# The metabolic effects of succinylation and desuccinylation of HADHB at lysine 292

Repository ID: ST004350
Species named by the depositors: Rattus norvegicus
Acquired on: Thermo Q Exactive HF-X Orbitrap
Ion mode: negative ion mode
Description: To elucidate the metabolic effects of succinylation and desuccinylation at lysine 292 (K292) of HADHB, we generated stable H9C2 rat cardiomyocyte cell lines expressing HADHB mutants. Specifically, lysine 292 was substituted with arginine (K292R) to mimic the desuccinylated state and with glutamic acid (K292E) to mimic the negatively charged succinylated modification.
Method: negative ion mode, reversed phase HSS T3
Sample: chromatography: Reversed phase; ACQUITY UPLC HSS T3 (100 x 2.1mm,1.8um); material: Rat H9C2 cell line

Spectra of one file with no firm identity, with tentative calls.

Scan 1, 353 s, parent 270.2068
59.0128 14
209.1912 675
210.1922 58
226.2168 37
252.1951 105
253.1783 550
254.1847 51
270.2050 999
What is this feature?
Ion C15H28NO3-, likely [M-H]- of C15H29NO3; structure open.

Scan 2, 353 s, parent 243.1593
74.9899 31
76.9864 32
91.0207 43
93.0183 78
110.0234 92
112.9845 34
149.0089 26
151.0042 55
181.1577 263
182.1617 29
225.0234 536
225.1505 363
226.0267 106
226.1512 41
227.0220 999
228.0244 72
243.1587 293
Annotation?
Ion C13H23O4-, likely [M-H]- of C13H24O4; structure open. Some main peaks are unassigned, so the spectrum may be mixed.

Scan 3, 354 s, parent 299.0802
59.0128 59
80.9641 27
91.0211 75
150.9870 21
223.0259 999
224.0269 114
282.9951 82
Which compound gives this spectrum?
Ranked ion formulas (unconfirmed): C11H15N4O4S- (score 0.55, explains 67%); C10H19O8S- (score 0.08, explains 64%). The first would be C11H16N4O4S as [M-H]-. Under C11H15N4O4S-: assigned ions: 223.0259 C8H7N4O2S-, 91.0211 C3H7OS-, 59.0128 C2H3O2-.

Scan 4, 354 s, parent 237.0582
59.0127 999 C2H3O2-
78.9577 33
79.9560 50
96.9590 34
116.9271 151
143.0487 38
149.0426 36
150.9335 27
162.0129 372 C9H6OS-•
163.0161 24
163.1121 36
177.0362 439 C10H9OS-
178.0391 24
179.1075 219
193.1218 61
193.1591 71
209.9462 32
219.1371 29
Best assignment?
Tentative composition C12H13O3S-.

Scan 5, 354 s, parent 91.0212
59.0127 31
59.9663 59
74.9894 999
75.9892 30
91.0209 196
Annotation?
Ranked ion formulas (unconfirmed): C3H7OS- (score 0.40, explains 67%).

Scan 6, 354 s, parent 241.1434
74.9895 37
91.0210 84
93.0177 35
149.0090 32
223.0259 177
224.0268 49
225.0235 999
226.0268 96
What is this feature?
Composition C13H21O4-; not identified further. A better scan would help confirm this. Some main peaks are unassigned, so the spectrum may be mixed.

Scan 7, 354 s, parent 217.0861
59.0127 911 C2H3O2-
78.9577 89
88.0394 33
96.9681 155
116.9269 271
145.0289 208 C9H5O2-
146.0807 30
150.0314 34
152.0099 113
161.0232 86 C9H5O3-
162.0304 999 C9H6O3-•
163.0337 54
166.0264 43
174.0676 51
174.9904 305
199.8497 368
200.8511 67
217.0866 516 C13H13O3- precursor
Which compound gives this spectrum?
Ion C13H13O3-, likely [M-H]- of C13H14O3; structure open.

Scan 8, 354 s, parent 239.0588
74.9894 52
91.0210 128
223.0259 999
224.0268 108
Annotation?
Ranked ion formulas (unconfirmed): C9H11N4O2S- (score 0.58, explains 84%); C8H15O6S- (score 0.11, explains 78%). The first would be C9H12N4O2S as [M-H]-. Under C9H11N4O2S-: fragment formulas: 223.0259 C8H7N4O2S-, 91.0210 C3H7OS-, 74.9894 C2H3OS-.

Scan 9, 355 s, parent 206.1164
59.0127 107 C2H3O2-
78.9577 12
87.0074 10
98.0233 11 C4H4NO2-
108.0447 18 C6H6NO-
123.9098 12
135.0307 10
149.0975 21
160.1125 23 C11H14N-
161.1199 12 C11H15N-•
162.1259 33 C11H16N-
162.9533 16
163.1120 13 C11H15O-
164.8952 44
177.0921 26
178.1208 13 C11H16NO-
204.1022 12
206.1172 999 C12H16NO2- precursor
What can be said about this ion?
Tentative composition C12H16NO2-.

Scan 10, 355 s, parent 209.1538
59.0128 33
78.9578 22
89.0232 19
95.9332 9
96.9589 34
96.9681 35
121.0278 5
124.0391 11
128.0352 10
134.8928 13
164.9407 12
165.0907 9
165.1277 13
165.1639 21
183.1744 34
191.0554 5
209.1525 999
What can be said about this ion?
Tentative composition C13H21O2-. May be an in-source fragment.

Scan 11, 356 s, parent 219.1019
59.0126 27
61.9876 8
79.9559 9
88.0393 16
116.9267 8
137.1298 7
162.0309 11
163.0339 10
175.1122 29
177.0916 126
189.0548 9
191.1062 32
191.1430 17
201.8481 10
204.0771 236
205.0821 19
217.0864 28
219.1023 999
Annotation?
Neutral losses: CO to 191.1062, C2H2O to 177.0916, CO2 to 175.1122. Small ions: 59.0126 C2H3O2-.

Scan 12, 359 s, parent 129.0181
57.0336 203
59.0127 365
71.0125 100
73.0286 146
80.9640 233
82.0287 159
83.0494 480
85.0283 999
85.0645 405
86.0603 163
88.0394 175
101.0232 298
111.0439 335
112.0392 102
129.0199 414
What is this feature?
Composition C5H5O4-; not identified further.

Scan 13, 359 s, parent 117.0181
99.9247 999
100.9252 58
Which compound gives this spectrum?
Composition C4H5O4-; not identified further.

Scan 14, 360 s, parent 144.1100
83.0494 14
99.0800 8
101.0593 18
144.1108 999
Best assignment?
Tentative composition C8H15O2-. The selected precursor is its M+1 isotope peak.

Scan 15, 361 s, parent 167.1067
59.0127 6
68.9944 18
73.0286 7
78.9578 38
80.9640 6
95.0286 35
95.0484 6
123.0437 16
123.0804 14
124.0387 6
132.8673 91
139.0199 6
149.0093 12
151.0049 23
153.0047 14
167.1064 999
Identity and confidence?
Ion C10H15O2-, likely [M-H]- of C10H16O2; structure open.

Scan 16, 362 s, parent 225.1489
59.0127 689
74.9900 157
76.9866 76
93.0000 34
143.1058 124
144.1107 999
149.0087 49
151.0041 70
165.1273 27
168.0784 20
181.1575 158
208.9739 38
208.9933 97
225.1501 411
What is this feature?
Tentative composition C13H21O3-.

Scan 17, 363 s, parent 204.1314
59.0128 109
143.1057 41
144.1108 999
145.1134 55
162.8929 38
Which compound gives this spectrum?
Neutral losses: C2H4O2 to 144.1108.

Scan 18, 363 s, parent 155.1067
57.0336 23
59.0127 808 C2H3O2-
70.0290 17
72.9918 20
73.0285 32
78.9577 175
83.0493 34 C5H7O-
85.0284 19
96.0076 19
96.9591 36
96.9681 177
111.0437 43 C6H7O2-
111.0804 60 C7H11O-
113.0595 22
114.0545 24
119.0484 21
136.9167 19
155.1066 999 C9H15O2- precursor
Which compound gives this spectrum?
Ion C9H15O2-, likely [M-H]- of C9H16O2; structure open.

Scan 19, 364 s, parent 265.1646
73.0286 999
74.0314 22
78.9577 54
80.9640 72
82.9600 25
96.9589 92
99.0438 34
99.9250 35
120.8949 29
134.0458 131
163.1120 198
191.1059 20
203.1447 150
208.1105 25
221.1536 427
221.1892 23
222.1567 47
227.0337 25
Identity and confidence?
Small ions: 73.0286 C3H5O2-.

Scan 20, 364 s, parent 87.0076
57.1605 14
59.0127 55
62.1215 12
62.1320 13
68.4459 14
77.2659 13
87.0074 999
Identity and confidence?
Tentative composition C3H3O3-. A better scan would help confirm this.

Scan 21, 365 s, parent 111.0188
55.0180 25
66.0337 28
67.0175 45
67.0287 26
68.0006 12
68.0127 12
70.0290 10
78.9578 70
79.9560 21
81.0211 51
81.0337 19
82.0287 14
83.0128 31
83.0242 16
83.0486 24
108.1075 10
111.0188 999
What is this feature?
Ion C4H3N2O2-, likely [M-H]- of C4H4N2O2; structure open.

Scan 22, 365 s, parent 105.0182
59.0126 143 C2H3O2-
72.0077 55
72.9918 347 C2HO3-
74.0235 76
75.0075 296 C2H3O3-
105.0185 999 C3H5O4- precursor
What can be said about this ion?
Tentative composition C3H5O4-.

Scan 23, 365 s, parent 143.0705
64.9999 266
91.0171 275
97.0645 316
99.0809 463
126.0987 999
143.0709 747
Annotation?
Composition C7H11O3-; not identified further.

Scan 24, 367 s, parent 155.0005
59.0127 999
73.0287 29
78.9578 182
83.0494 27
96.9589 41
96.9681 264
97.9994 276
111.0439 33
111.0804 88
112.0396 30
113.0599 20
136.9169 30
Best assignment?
Ranked ion formulas (unconfirmed): C3H7O5S- (score 0.16, explains 35%). Small ions: 59.0127 C2H3O2-.

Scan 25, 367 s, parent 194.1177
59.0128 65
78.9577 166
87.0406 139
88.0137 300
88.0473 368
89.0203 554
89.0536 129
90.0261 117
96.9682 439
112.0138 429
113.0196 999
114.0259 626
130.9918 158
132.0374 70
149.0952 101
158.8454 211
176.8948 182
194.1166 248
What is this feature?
Tentative composition C11H16NO2-. Some main peaks are unassigned, so the spectrum may be mixed.
